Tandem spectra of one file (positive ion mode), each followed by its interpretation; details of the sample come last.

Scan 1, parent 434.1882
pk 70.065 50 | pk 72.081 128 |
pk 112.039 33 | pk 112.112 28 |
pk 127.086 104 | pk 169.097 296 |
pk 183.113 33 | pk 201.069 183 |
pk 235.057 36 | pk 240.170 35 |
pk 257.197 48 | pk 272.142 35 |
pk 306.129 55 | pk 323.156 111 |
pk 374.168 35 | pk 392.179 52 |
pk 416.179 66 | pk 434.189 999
C17H32N5O4S2+; most likely C17H31N5O4S2 as [M+H]+. No structure assigned. Class: Carboxylic acids and derivatives. Confidence 0.87. tR 24 s.
Peaks: m/z 434.189 C17H32N5O4S2+ (precursor); m/z 416.179 C17H30N5O3S2+ loss of H2O; m/z 392.179 C15H30N5O3S2+ loss of C2H2O; m/z 374.168 C15H28N5O2S2+ loss of C2H4O2; m/z 323.156 C12H27N4O2S2+ loss of C5H5NO2; m/z 272.142 C12H22N3O2S+ loss of C5H10N2O2S; m/z 257.197 C12H25N4O2+ loss of C5H7NO2S2; m/z 240.170 C12H22N3O2+ loss of C5H10N2O2S2; m/z 183.113 C9H15N2O2+; m/z 169.097 C8H13N2O2+; m/z 127.086 C6H11N2O+; m/z 112.112 C7H14N+; m/z 112.039 C5H6NO2+; m/z 72.081 C4H10N+; m/z 70.065 C4H8N+

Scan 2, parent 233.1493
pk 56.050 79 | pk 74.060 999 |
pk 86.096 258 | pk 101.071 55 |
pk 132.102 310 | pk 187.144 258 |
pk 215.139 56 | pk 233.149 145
C10H21N2O4+; most likely C10H20N2O4 as [M+H]+. No structure assigned. Class: Carboxylic acids and derivatives. Confidence 0.99. tR 31 s.
Peaks: m/z 233.149 C10H21N2O4+ (precursor); m/z 215.139 C10H19N2O3+ loss of H2O; m/z 187.144 C9H19N2O2+ loss of CH2O2; m/z 132.102 C6H14NO2+ loss of C4H7NO2; m/z 101.071 C4H9N2O+ loss of C6H12O3; m/z 86.096 C5H12N+ loss of C5H9NO4; m/z 74.060 C3H8NO+ loss of C7H13NO3; m/z 56.050 C3H6N+ loss of C7H15NO4
Structure candidates for C10H20N2O4 [M+H]+, most likely first: Threonylleucine, CC(C)CC(NC(=O)C(N)C(C)O)C(=O)O (0.30); Thr-Ile, CCC(C)C(NC(=O)C(N)C(C)O)C(=O)O (0.10); something else (0.60)

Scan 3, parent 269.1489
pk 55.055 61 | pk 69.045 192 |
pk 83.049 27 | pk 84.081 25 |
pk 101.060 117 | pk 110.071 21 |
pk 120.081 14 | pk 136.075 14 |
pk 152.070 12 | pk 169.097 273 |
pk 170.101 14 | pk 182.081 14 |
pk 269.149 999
Formula candidates: C13H21N2O4+ (score 0.73, explains 84%). If right, neutral C13H20N2O4, [M+H]+. Under C13H21N2O4+: peaks explained: 182.081 C9H12NO3+, 169.097 C8H13N2O2+, 152.070 C8H10NO2+, 136.075 C8H10NO+, 120.081 C8H10N+, 101.060 C5H9O2+, 84.081 C5H10N+, 83.049 C5H7O+, 69.045 C3H5N2+, 55.055 C4H7+. tR 29 s.

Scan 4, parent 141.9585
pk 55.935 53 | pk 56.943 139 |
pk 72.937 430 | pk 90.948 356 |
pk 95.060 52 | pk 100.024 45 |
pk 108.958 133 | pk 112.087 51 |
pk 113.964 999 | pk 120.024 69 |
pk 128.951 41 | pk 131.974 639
Reads as inorganic or metal-containing ion. Confidence 0.80. tR 25 s.

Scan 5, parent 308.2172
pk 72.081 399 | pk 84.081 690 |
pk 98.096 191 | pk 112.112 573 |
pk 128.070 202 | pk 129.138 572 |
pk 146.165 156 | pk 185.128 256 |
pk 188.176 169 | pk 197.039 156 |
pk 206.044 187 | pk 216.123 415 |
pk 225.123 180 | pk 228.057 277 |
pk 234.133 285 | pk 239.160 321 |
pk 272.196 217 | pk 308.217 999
C13H30N3O5+; most likely C13H29N3O5 as [M+H]+. No structure assigned. A better scan would help confirm this. Confidence 0.87. tR 15 s.
Peaks: m/z 308.217 C13H30N3O5+ (precursor); m/z 272.196 C13H26N3O3+ loss of 2 H2O; m/z 239.160 C9H23N2O5+ loss of C4H7N; m/z 234.133 C10H20NO5+ loss of C3H10N2; m/z 216.123 C10H18NO4+ loss of C3H12N2O; m/z 188.176 C9H22N3O+ loss of C4H8O4; m/z 146.165 C7H20N3+ loss of C6H10O5; m/z 129.138 C7H17N2+ loss of C6H13NO5; m/z 128.070 C6H10NO2+ loss of C7H20N2O3; m/z 112.112 C7H14N+ loss of C6H16N2O5; m/z 98.096 C6H12N+; m/z 84.081 C5H10N+; m/z 72.081 C4H10N+

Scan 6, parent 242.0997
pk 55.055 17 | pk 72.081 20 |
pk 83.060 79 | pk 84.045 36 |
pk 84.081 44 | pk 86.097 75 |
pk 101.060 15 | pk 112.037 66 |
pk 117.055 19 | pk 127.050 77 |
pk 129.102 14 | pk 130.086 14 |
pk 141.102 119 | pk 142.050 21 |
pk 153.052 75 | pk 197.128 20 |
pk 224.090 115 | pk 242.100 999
Ion formula C9H17NNaO5+; adduct and structure open. Confidence 0.96. tR 31 s.
Peaks: m/z 242.100 C9H17NNaO5+ (precursor); m/z 224.090 C9H15NNaO4+ loss of H2O; m/z 153.052 C6H10NaO3+ loss of C3H7NO2; m/z 142.050 C6H8NO3+ loss of C3H9NaO2; m/z 130.086 C6H12NO2+ loss of C3H5NaO3; m/z 117.055 C5H9O3+ loss of C4H8NNaO2; m/z 112.037 C3H7NNaO2+ loss of C6H10O3; m/z 101.060 C5H9O2+ loss of C4H8NNaO3; m/z 86.097 C5H12N+ loss of C4H5NaO5; m/z 84.081 C5H10N+ loss of C4H7NaO5; m/z 84.045 C4H6NO+ loss of C5H11NaO4; m/z 72.081 C4H10N+ loss of C5H7NaO5; m/z 55.055 C4H7+ loss of C5H10NNaO5

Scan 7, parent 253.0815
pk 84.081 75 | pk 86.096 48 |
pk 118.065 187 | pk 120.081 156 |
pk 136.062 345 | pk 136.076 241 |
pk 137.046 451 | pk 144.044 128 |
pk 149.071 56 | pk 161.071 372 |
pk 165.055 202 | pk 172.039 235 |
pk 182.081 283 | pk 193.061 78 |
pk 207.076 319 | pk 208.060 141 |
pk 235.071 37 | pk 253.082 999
Best ion formula, uncertain: C11H13N2O5+. Confidence 0.58. tR 25 s.
Peaks: m/z 253.082 C11H13N2O5+ (precursor); m/z 235.071 C11H11N2O4+ loss of H2O; m/z 208.060 C10H10NO4+ loss of CH3NO; m/z 207.076 C10H11N2O3+ loss of CH2O2; m/z 193.061 C9H9N2O3+ loss of C2H4O2; m/z 182.081 C9H12NO3+ loss of C2HNO2; m/z 172.039 C10H6NO2+ loss of CH7NO3; m/z 165.055 C9H9O3+ loss of C2H4N2O2; m/z 161.071 C9H9N2O+ loss of C2H4O4; m/z 149.071 C8H9N2O+ loss of C3H4O4; m/z 144.044 C9H6NO+ loss of C2H7NO4; m/z 136.076 C8H10NO+ loss of C3H3NO4; m/z 120.081 C8H10N+ loss of C3H3NO5; m/z 118.065 C8H8N+ loss of C3H5NO5; m/z 84.081 C5H10N+ loss of C6H3NO5
Structure candidates for C11H12N2O5 [M+H]+, most likely first: NC(=O)C(=O)NC(Cc1ccc(O)cc1)C(=O)O (in silico) (0.12); something else (0.88)

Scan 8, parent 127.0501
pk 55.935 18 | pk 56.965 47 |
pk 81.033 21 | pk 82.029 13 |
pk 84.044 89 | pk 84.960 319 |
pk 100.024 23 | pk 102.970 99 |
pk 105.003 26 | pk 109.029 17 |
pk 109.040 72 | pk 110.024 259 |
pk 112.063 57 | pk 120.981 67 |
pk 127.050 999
Ion formula C5H7N2O2+; adduct and structure open. A better scan would help confirm this. tR 23 s.

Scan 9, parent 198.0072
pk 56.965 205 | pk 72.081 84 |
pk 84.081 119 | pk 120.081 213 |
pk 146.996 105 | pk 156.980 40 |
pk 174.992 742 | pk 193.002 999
Reads as metal adduct ion. Confidence 0.50. tR 26 s.

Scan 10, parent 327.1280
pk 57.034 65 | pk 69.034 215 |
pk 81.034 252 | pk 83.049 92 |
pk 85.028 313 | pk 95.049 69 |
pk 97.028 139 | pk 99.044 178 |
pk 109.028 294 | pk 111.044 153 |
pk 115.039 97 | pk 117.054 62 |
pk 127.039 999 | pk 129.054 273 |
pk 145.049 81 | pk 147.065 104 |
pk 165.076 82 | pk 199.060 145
Ion formula C12H23O10+; adduct and structure open. Class: Fatty Acyls. Confidence 1.00. tR 21 s.
Peaks: m/z 199.060 C9H11O5+ loss of C3H12O5; m/z 165.076 C6H13O5+ loss of C6H10O5; m/z 147.065 C6H11O4+ loss of C6H12O6; m/z 145.049 C6H9O4+ loss of C6H14O6; m/z 129.054 C6H9O3+ loss of C6H14O7; m/z 127.039 C6H7O3+; m/z 117.054 C5H9O3+; m/z 115.039 C5H7O3+; m/z 111.044 C6H7O2+; m/z 109.028 C6H5O2+; m/z 99.044 C5H7O2+; m/z 97.028 C5H5O2+; m/z 95.049 C6H7O+; m/z 85.028 C4H5O2+; m/z 83.049 C5H7O+; m/z 81.034 C5H5O+; m/z 69.034 C4H5O+; m/z 57.034 C3H5O+
Structure candidates for C12H24O11 [M+H-H2O]+, most likely first: maltitol, OCC(O)C(O)C(OC1OC(CO)C(O)C(O)C1O)C(O)CO (0.28); alpha-Galf-(1->2)-Gal-OH, OCC(O)C(O)C(O)C(CO)OC1OC(C(O)CO)C(O)C1O (0.03); something else (0.69)

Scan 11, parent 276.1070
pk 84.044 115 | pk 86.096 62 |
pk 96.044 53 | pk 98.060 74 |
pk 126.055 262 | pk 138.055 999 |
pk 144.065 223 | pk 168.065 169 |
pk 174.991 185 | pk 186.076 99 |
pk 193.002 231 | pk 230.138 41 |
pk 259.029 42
[M+H-H2O]+ of C11H19NO8; best candidate, uncertain: N-Acetylmuramic Acid, CC(=O)NC1C(O)OC(CO)C(O)C1OC(C)C(=O)O. Class: Organooxygen compounds. Confidence 0.70. tR 23 s.
Peaks: m/z 186.076 C8H12NO4+ loss of C3H6O3; m/z 168.065 C8H10NO3+ loss of C3H8O4; m/z 144.065 C6H10NO3+ loss of C5H8O4; m/z 138.055 C7H8NO2+ loss of C4H10O5; m/z 126.055 C6H8NO2+ loss of C5H10O5; m/z 98.060 C5H8NO+ loss of C6H10O6; m/z 96.044 C5H6NO+ loss of C6H12O6; m/z 86.096 C5H12N+ loss of C6H6O7; m/z 84.044 C4H6NO+ loss of C7H12O6
Structure candidates, most likely first: N-Acetylmuramic Acid, CC(=O)NC1C(O)OC(CO)C(O)C1OC(C)C(=O)O as [M+H-H2O]+ (0.70); CC(O)=NC1C2OCC(O2)C(O)C1OC(C)C(=O)O as [M+H]+ (0.17); something else (0.13)

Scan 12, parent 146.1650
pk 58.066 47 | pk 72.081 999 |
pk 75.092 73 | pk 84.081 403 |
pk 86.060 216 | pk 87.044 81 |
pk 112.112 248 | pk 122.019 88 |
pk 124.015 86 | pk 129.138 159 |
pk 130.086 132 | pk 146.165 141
Likely spermidine, NCCCCNCCCN (C7H19N3, [M+H]+). Class: Organonitrogen compounds. Confidence 0.88. tR 25 s.
Peaks: m/z 146.165 C7H20N3+ (precursor); m/z 129.138 C7H17N2+ loss of NH3; m/z 75.092 C3H11N2+ loss of C4H9N; m/z 72.081 C4H10N+ loss of C3H10N2; m/z 58.066 C3H8N+ loss of C4H12N2
Structure candidates for C7H19N3 [M+H]+, most likely first: spermidine, NCCCCNCCCN (0.88); something else (0.12)

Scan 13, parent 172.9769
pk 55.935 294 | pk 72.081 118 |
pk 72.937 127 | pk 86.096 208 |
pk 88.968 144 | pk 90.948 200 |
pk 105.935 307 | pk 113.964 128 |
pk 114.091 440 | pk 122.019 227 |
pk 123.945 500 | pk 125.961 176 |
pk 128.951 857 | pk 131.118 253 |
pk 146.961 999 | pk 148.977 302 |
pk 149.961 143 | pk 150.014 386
Reads as inorganic or metal-containing ion. Confidence 0.80. tR 27 s.

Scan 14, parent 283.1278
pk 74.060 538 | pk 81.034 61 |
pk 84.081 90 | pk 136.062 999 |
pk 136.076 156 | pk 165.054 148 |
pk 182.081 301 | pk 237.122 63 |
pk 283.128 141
Ion formula C13H19N2O5+; adduct and structure open. Class: Carboxylic acids and derivatives. Confidence 0.99. tR 27 s.
Peaks: m/z 283.128 C13H19N2O5+ (precursor); m/z 237.122 C12H17N2O3+ loss of CH2O2; m/z 182.081 C9H12NO3+ loss of C4H7NO2; m/z 165.054 C9H9O3+ loss of C4H10N2O2; m/z 136.076 C8H10NO+ loss of C5H9NO4; m/z 84.081 C5H10N+ loss of C8H9NO5; m/z 81.034 C5H5O+; m/z 74.060 C3H8NO+

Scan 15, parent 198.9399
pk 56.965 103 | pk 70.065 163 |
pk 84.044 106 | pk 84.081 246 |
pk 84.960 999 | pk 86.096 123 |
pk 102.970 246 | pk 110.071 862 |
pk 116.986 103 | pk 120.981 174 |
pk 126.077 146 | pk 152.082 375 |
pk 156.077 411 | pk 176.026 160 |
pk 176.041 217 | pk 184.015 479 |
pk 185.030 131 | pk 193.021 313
No annotation. tR 15 s.

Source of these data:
Organism: Rattus norvegicus
Mass spectrometer: maXis
Preparation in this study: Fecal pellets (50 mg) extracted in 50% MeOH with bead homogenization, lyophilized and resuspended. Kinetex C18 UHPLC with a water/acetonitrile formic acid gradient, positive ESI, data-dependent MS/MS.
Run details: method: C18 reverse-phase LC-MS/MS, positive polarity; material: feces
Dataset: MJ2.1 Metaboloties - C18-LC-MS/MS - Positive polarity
Tags: MJ2.1 metabolites
